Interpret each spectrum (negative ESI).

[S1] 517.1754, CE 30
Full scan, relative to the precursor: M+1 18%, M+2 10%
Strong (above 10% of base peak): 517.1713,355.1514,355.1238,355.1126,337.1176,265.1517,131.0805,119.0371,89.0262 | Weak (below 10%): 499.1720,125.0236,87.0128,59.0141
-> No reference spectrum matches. No formula scored well. Precursor loses C6H10O5 to 355.1238. Fragments with one fitting formula: 59.0141 C2H3O2-. It comes off at 454 s.

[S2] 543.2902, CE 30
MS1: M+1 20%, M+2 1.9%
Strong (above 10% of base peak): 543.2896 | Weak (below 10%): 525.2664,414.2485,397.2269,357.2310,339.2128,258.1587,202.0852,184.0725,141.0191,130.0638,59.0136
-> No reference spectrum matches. No formula scored well. Precursor loses C5H7NO3 to 414.2485. Fragments with one fitting formula: 59.0136 C2H3O2-. It comes off at 449 s.

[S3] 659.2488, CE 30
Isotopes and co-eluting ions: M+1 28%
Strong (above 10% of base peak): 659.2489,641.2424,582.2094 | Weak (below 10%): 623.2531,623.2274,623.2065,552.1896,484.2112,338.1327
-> C26H39N6O14-; most likely C26H40N6O14 as [M-H]-. No structure assigned. (p = 0.78). It comes off at 438 s.
Peak formulas, by exact mass: 338.1327: C10H20N5O8- | 582.2094: C24H32N5O12- | 623.2274: C26H35N6O12- | 641.2424: C26H37N6O13- | 659.2489: C26H39N6O14- (precursor)

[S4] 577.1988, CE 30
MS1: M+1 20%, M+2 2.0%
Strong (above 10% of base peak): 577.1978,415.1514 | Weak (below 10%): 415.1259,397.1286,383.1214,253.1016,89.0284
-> Best ion formula, uncertain: C21H37O18-. This scan alone may not settle the call. It comes off at 482 s.

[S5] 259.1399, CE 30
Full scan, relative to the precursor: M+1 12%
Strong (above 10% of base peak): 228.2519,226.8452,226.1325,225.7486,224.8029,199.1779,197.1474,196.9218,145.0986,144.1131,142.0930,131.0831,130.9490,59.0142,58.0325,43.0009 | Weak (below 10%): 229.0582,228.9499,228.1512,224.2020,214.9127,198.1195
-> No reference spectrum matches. Ranked ion formulas (unconfirmed): C10H19N4O4-, score 0.12. Fragments with one fitting formula: 144.1131 C6H14N3O-, 59.0142 C2H3O2-. It comes off at 437 s.

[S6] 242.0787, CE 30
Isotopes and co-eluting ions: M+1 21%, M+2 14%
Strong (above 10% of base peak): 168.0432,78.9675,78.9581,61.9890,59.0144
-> Best ion formula, uncertain: C9H12N3O5-. (p = 0.83). It comes off at 488 s.
Peak formulas, by exact mass: 59.0144: C2H3O2- | 168.0432: C8H8O4-•

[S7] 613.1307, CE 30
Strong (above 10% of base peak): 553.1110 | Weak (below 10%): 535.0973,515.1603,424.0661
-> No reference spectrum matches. Ranked ion formulas (unconfirmed): C19H35O18P2-, score 0.12. Precursor loses C2H4O2 to 553.1110. It comes off at 475 s.

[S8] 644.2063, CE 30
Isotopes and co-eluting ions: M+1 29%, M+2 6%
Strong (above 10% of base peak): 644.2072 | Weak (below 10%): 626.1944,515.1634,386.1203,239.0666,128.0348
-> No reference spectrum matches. Ranked ion formulas (unconfirmed): C30H34N3O13-, score 0.16. Precursor loses H2O to 626.1944. Fragments with one fitting formula: 128.0348 C5H6NO3-. It comes off at 485 s.

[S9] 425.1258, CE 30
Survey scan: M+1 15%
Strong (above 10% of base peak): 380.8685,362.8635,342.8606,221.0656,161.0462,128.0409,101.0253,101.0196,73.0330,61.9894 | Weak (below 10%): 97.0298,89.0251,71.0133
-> Best ion formula, uncertain: C15H22N4NaO9-. Another ion of the same compound would help confirm this. (p = 0.55). It comes off at 442 s.
Peak formulas, by exact mass: 71.0133: C3H3O2- | 89.0251: C3H5O3- | 97.0298: C5H5O2- | 101.0253: C4H5O3-

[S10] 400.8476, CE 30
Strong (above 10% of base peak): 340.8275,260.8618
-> Best ion formula, uncertain: C10H7Cl6O4-. (p = 0.57). It comes off at 477 s.
Chance of each structure for C8H4Cl6O2 [M+CH3COO]-: O=C(O)C1CC2(Cl)C(Cl)=C(Cl)C1(Cl)C2(Cl)Cl 0.46 | something else 0.54
Peak formulas, by exact mass: 260.8618: C7H2Cl5- | 340.8275: C8H3Cl6O2-

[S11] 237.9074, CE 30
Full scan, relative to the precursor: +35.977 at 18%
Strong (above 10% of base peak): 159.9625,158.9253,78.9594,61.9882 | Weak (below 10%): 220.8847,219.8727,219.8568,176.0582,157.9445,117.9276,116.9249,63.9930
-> Likely inorganic or metal-containing ion. (p = 0.80). It comes off at 446 s.

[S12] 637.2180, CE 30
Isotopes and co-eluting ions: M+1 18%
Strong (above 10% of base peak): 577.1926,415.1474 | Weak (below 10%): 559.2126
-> Best ion formula, uncertain: C23H41O20-. Another ion of the same compound would help confirm this. Much of the strong signal is not assigned to this ion. It comes off at 483 s.

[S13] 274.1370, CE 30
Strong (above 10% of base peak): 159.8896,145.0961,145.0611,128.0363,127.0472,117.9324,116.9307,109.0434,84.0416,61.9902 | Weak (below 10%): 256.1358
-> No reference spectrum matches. No formula scored well. Precursor loses C5H7NO3 to 145.0961. The spectrum may be mixed. It comes off at 446 s.

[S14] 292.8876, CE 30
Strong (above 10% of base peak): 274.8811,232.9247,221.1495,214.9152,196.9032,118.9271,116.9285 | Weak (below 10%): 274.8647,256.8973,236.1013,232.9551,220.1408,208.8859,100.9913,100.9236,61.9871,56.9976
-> Likely inorganic or metal-containing ion. (p = 0.80) The spectrum may be mixed. It comes off at 463 s.

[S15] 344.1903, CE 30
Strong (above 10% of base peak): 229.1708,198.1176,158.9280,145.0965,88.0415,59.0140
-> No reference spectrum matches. No formula scored well. Fragments with one fitting formula: 88.0415 C3H6NO2-, 59.0140 C2H3O2-. It comes off at 436 s.

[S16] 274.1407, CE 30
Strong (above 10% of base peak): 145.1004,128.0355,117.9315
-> [M-H]- of C11H21N3O5; a weak lead is NC(CCCCNC(=O)CCC(N)C(=O)O)C(=O)O or something close to it. (p = 0.56) The spectrum may be mixed. It comes off at 440 s.
Chance of each structure for C11H21N3O5 [M-H]-: NC(CCCCNC(=O)CCC(N)C(=O)O)C(=O)O 0.42 | gamma-Glutamyllysine, NCCCCC(NC(=O)CCC(N)C(=O)O)C(=O)O 0.06 | something else 0.52
Peak formulas, by exact mass: 128.0355: C5H6NO3-

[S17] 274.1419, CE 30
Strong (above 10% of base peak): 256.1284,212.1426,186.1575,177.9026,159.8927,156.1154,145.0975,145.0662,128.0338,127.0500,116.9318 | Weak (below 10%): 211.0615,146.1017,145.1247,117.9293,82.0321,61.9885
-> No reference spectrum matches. Ranked ion formulas (unconfirmed): C11H20N3O5-, score 0.12. Fragments with one fitting formula: 145.0975 C6H13N2O2-. It comes off at 442 s.

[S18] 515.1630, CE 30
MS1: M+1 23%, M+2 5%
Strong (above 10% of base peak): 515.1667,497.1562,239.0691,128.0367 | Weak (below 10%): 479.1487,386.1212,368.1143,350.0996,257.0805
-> C20H27N4O12-; most likely C20H28N4O12 as [M-H]-. No structure assigned. It comes off at 475 s.

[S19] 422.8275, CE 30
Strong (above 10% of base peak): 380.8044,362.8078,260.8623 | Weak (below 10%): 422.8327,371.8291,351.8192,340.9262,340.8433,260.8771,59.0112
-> Likely inorganic or metal-containing ion. (p = 0.80). It comes off at 478 s.

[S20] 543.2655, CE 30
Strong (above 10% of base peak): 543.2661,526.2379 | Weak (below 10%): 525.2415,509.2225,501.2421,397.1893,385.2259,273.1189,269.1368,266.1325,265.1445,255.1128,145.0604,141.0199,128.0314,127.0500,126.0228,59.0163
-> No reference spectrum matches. Ranked ion formulas (unconfirmed): C31H38F3N2OS-, score 0.20. Precursor loses NH3 to 526.2379. It comes off at 468 s.

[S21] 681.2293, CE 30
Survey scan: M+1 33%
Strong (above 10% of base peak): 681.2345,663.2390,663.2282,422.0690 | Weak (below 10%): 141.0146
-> Best ion formula, uncertain: C26H38N6NaO14-. Another ion of the same compound would help confirm this. (p = 0.76). It comes off at 438 s.
Peak formulas, by exact mass: 663.2282: C26H36N6NaO13- | 681.2345: C26H38N6NaO14- (precursor)

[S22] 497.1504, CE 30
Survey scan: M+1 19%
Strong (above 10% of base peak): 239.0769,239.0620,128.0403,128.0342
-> Best ion formula, uncertain: C20H25N4O11-. Another ion of the same compound would help confirm this. (p = 0.80). It comes off at 472 s.

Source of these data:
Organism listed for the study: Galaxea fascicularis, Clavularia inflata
Instrument: ABI Sciex 6600 TripleTOF
Preparation in this study: Frozen holobiont ground, extracted with methanol/acetonitrile/water (2:2:1), dried, reconstituted in acetonitrile/water; HILIC (BEH Amide) LC-MS/MS on TripleTOF 6600, IDA, positive and negative modes.
Material: whole coral holobiont
Method: HILIC, negative mode
Time: 72 h
Treatment: heat stress (33 °C)
Run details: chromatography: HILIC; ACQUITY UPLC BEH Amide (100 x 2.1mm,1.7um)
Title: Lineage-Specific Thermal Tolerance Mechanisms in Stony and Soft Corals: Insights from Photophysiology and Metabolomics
